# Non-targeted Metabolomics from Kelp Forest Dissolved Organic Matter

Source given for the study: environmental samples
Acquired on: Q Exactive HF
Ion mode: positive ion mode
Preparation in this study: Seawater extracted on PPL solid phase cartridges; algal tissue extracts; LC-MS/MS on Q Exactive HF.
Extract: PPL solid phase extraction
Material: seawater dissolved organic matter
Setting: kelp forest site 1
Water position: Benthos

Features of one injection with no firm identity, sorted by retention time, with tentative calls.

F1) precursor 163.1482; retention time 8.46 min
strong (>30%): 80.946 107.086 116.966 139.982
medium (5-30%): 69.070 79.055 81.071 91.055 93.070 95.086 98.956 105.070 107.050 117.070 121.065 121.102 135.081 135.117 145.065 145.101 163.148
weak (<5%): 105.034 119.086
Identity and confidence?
The ion is C12H19+. May be an in-source fragment.

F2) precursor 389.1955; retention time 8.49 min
strong (>30%): 74.097 389.196 [C22H29O6+ precursor]
medium (5-30%): 81.070 [C6H9+] 93.070 [C7H9+] 95.086 [C7H11+] 107.086 [C8H11+] 109.065 [C7H9O+] 119.086 [C9H11+] 121.066 [C8H9O+] 135.081 [C9H11O+] 143.085 [C11H11+] 145.101 [C11H13+] 147.118 [C11H15+] 149.096 [C10H13O+] 157.101 [C12H13+] 159.081 [C11H11O+] 159.117 [C12H15+] 171.117 [C13H15+] 175.112 [C12H15O+] 185.097 [C13H13O+] 187.113 [C13H15O+] 199.113 [C14H15O+] 209.133 [C16H17+] 211.112 [C15H15O+] 213.091 [C14H13O2+] 213.126 227.107 [C15H15O2+] 242.101 265.121 269.118 [C17H17O3+] 283.168 297.148 [C19H21O3+ (loss of C3H8O3)] 297.185 [C20H25O2+ (loss of C2H4O4)] 311.165 [C20H23O3+ (loss of C2H6O3)] 329.136 343.189
What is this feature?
Best ion formula, uncertain: C22H29O6+.

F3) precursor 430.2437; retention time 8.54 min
strong (>30%): 74.097 [C4H12N+]
medium (5-30%): 57.070 [C4H9+] 169.085 [C9H13O3+] 197.081 [C10H13O4+] 218.212 [C12H28NO2+] 229.107 [C11H17O5+] 275.127 335.149
weak (<5%): 137.060 [C8H9O2+] 151.075 [C9H11O2+]
Annotation?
Best ion formula, uncertain: C21H36NO8+.

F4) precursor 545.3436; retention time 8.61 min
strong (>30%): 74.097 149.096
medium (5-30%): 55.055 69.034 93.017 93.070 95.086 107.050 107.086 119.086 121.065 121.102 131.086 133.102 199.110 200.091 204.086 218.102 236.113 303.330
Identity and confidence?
By mass alone: 149.096 C10H13O+, 133.102 C10H13+, 131.086 C10H11+, 121.102 C9H13+, 121.065 C8H9O+, 119.086 C9H11+, 107.086 C8H11+, 107.050 C7H7O+, 93.070 C7H9+, 74.097 C4H12N+.

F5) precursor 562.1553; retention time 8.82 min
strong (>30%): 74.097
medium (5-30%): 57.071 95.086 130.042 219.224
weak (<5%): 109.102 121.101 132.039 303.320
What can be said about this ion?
By mass alone: 95.086 C7H11+, 74.097 C4H12N+.

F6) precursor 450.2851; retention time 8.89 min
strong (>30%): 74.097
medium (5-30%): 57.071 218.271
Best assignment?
Tentative formulas, best first: C25H40NO6+ 0.18. By mass alone: 74.097 C4H12N+.

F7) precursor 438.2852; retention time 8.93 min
strong (>30%): 74.097 [C4H12N+]
medium (5-30%): 57.071 [C4H9+] 219.188 378.179 406.175
Which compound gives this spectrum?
Best ion formula, uncertain: C24H40NO6+.

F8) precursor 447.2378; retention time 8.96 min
strong (>30%): 74.097 95.086 [C7H11+] 218.059 431.082 432.091
medium (5-30%): 69.070 [C5H9+] 75.100 81.070 [C6H9+] 83.049 [C5H7O+] 93.070 [C7H9+] 95.049 [C6H7O+] 99.044 [C5H7O2+] 105.070 [C8H9+] 107.085 [C8H11+] 109.065 [C7H9O+] 111.045 [C6H7O2+] 119.086 [C9H11+] 121.065 [C8H9O+] 121.102 [C9H13+] 123.080 [C8H11O+] 133.102 [C10H13+] 135.080 [C9H11O+] 147.081 [C10H11O+] 149.095 163.111 171.116 173.096 [C12H13O+] 175.111 [C12H15O+] 189.093 195.119 201.092 [C13H13O2+] 211.112 [C15H15O+] 218.084 309.183 415.166 417.065
Annotation?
The ion is C25H35O7+.

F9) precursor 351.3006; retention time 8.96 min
strong (>30%): 100.112 [C6H14N+] 170.118 [C9H16NO2+] 251.211 351.300 [C21H39N2O2+ precursor]
medium (5-30%): 74.097 [C4H12N+] 81.071 [C6H9+] 83.086 [C6H11+] 93.070 [C7H9+] 95.086 [C7H11+] 107.086 [C8H11+] 109.065 [C7H9O+] 119.086 [C9H11+] 121.101 [C9H13+] 124.113 [C8H14N+] 133.102 [C10H13+] 135.080 [C9H11O+] 149.096 [C10H13O+] 151.076 [C9H11O2+] 152.107 [C9H14NO+] 161.097 [C11H13O+] 171.117 [C13H15+] 173.096 [C12H13O+] 173.133 [C13H17+] 175.075 [C11H11O2+] 187.112 [C13H15O+] 199.112 203.107 213.128 217.122 231.102 231.138 245.154 252.196 [C15H26NO2+ (loss of C6H13N)] 259.131 273.150 273.184
Best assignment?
Likely formula C21H38N2O2 ([M+H]+, ion C21H39N2O2+).
Structure candidates for C21H38N2O2 [M+H]+, most likely first: N,N'-dicyclohexylnonanediamide, O=C(CCCCCCCC(=O)NC1CCCCC1)NC1CCCCC1, p=0.36; not listed, p=0.64

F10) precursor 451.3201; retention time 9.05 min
strong (>30%): 74.097 [C4H12N+] 268.264 [C17H34NO+]
medium (5-30%): 55.055 [C4H7+] 57.070 [C4H9+] 59.050 [C3H7O+] 69.070 [C5H9+] 71.086 [C5H11+] 75.100 81.071 [C6H9+] 93.070 [C7H9+] 95.050 [C6H7O+] 95.086 [C7H11+] 107.086 [C8H11+] 109.065 [C7H9O+] 109.102 [C8H13+] 117.070 [C9H9+] 119.086 [C9H11+] 133.101 [C10H13+] 135.080 [C9H11O+] 139.075 147.117 [C11H15+] 149.096 [C10H13O+] 151.076 [C9H11O2+] 157.101 [C12H13+] 159.117 [C12H15+] 161.060 [C10H9O2+] 161.095 171.118 [C13H15+] 175.075 [C11H11O2+] 175.112 [C12H15O+] 187.111 [C13H15O+] 203.106 205.120 209.131 253.121
weak (<5%): 369.428
What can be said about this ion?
Tentatively CCCCCCCCCCCCCC(=O)NCCC[N+](C)(C)CC(O)CS(=O)(=O)[O-] or a related isomer (C22H46N2O5S, [M+H]+).
Structure candidates for C22H46N2O5S [M+H]+, most likely first: CCCCCCCCCCCCCC(=O)NCCC[N+](C)(C)CC(O)CS(=O)(=O)[O-], p=0.51; not listed, p=0.49

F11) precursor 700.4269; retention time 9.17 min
strong (>30%): 74.097 89.060 [C4H9O2+] 105.070 [C8H9+]
medium (5-30%): 87.044 [C4H7O2+] 121.065 [C8H9O+] 131.085 [C10H11+] 133.086 [C6H13O3+] 165.091 [C10H13O2+] 225.127 [C16H17O+] 269.153 [C18H21O2+] 303.323
weak (<5%): 57.070 [C4H9+] 149.096 [C10H13O+]
What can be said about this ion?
Best ion formula, uncertain: C36H62NO12+.

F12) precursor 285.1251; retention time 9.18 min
strong (>30%): 144.081 171.117 [C13H15+] 225.103 253.099 [C14H18ClO2+ (loss of CH4O)]
medium (5-30%): 69.070 [C5H9+] 81.070 [C6H9+] 85.065 [C5H9O+] 95.086 [C7H11+] 105.070 [C8H9+] 107.086 [C8H11+] 117.070 [C9H9+] 119.086 [C9H11+] 129.070 [C10H9+] 131.085 [C10H11+] 133.101 [C10H13+] 143.085 [C11H11+] 145.101 [C11H13+] 147.080 147.117 [C11H15+] 155.085 [C12H11+] 157.101 [C12H13+] 169.101 [C13H13+] 175.112 [C12H15O+] 183.118 [C14H15+] 189.127 [C13H17O+ (loss of C2H5ClO2)] 197.096 197.131 199.111 [C14H15O+ (loss of CH7ClO2)] 211.111 211.148 217.123 [C14H17O2+ (loss of CH5ClO)] 225.128 225.163 239.144 240.233 267.173
Which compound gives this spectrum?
Best ion formula, uncertain: C15H22ClO3+.

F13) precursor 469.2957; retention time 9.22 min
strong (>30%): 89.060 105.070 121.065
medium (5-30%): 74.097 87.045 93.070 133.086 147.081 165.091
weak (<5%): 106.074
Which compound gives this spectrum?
By mass alone: 133.086 C6H13O3+, 121.065 C8H9O+, 105.070 C8H9+, 93.070 C7H9+, 89.060 C4H9O2+, 87.045 C4H7O2+, 74.097 C4H12N+.

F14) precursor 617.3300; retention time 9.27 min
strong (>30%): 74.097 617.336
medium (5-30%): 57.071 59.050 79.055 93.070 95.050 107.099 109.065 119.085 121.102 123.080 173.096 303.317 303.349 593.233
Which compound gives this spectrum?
By mass alone: 123.080 C8H11O+, 121.102 C9H13+, 119.085 C9H11+, 109.065 C7H9O+, 95.050 C6H7O+, 93.070 C7H9+, 79.055 C6H7+, 74.097 C4H12N+.

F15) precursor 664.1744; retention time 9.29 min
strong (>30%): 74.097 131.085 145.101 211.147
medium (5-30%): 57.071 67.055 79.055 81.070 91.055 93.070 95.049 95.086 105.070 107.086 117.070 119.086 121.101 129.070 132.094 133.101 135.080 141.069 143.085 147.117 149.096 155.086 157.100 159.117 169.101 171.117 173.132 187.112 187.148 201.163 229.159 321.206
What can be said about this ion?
By mass alone: 173.132 C13H17+, 171.117 C13H15+, 159.117 C12H15+, 155.086 C12H11+, 149.096 C10H13O+, 145.101 C11H13+, 143.085 C11H11+, 131.085 C10H11+, 121.101 C9H13+, 119.086 C9H11+, 117.070 C9H9+, 107.086 C8H11+, 105.070 C8H9+, 95.086 C7H11+, 95.049 C6H7O+, 93.070 C7H9+, 91.055 C7H7+, 81.070 C6H9+, 79.055 C6H7+, 74.097 C4H12N+, 67.055 C5H7+.

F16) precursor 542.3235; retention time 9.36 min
strong (>30%): 74.097 [C4H12N+]
medium (5-30%): 57.071 [C4H9+] 89.060 104.107 [C5H14NO+] 184.073 [C5H15NO4P+] 217.178 303.335
weak (<5%): 109.065 [C7H9O+]
Best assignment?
Probably LPC 20:5, C28H48NO7P, as [M+H]+. This scan alone may not settle the call.
